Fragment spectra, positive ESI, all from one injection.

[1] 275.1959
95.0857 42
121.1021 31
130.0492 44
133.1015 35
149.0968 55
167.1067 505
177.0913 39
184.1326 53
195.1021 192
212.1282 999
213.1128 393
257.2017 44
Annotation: Formula candidates: C13H27N2O4+, score 0.41. Observed at 422 s.

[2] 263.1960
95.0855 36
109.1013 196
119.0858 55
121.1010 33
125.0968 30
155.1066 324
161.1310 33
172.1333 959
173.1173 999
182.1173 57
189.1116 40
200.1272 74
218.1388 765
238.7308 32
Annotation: Tentative composition C12H27N2O4+. Estimated probability 0.79. Observed at 424 s.

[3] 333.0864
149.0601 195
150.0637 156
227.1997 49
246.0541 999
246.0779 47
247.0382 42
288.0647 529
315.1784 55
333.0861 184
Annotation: Formula candidates: C19H13N2O4+, score 0.62; C11H17N4O6S+, score 0.38. Top candidate: [M+H]+ of C19H12N2O4. Mass differences fit CH3NO to 288.0647. Observed at 424 s.

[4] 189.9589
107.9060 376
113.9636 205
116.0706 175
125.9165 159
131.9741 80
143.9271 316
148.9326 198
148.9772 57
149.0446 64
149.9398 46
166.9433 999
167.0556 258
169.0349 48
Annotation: Likely inorganic or metal-containing ion. Estimated probability 0.80. Observed at 424 s.

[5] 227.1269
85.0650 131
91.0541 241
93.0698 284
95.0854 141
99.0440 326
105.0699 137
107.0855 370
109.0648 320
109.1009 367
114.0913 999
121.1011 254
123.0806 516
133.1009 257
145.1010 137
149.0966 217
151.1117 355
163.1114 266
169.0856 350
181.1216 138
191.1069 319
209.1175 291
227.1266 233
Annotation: Likely formula C12H18O4 ([M+H]+, ion C12H19O4+). Estimated probability 0.91. Observed at 426 s.

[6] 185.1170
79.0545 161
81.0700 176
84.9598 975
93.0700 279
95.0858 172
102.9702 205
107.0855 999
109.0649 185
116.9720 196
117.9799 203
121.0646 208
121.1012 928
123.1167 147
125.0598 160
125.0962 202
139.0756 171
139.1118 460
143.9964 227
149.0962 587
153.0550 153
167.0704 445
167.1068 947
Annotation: Likely formula C10H16O3 ([M+H]+, ion C10H17O3+). Estimated probability 0.85. Observed at 428 s.
Ranked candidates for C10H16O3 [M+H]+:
  CC(=O)CCCCC1CCC(=O)O1 (in silico) (0.08)
  3-isopropenyl-6-oxoheptanoic acid, C=C(C)C(CCC(C)=O)CC(=O)O (0.08)
  other (0.84)

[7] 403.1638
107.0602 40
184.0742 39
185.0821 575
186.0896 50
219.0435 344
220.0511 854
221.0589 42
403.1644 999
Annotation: Unknown. Observed at 438 s.

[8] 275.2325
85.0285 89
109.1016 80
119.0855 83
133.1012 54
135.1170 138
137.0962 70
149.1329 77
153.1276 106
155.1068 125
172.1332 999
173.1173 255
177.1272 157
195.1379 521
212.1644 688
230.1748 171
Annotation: Formula candidates: C14H31N2O3+, score 0.16. Mass differences fit C2H7N to 230.1748. By mass alone: 173.1173 C9H17O3+. Observed at 442 s.
